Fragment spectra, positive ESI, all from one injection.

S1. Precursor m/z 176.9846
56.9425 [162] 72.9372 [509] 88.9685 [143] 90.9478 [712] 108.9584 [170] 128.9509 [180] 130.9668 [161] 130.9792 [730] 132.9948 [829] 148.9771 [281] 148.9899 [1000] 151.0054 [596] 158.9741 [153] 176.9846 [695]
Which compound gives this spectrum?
Probably not a sample metabolite as such: iron adduct ion, FeC4H9O4+. Confidence 0.96.

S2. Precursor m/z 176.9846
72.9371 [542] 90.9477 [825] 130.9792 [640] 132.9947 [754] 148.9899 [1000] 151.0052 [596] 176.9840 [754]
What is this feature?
Probably not a sample metabolite as such: iron adduct ion, FeC4H9O4+. Confidence 0.96.

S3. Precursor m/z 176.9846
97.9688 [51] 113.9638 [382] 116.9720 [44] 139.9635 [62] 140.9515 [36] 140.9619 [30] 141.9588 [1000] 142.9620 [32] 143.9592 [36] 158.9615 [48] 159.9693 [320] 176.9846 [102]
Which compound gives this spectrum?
Likely inorganic or metal-containing ion. Confidence 0.80.
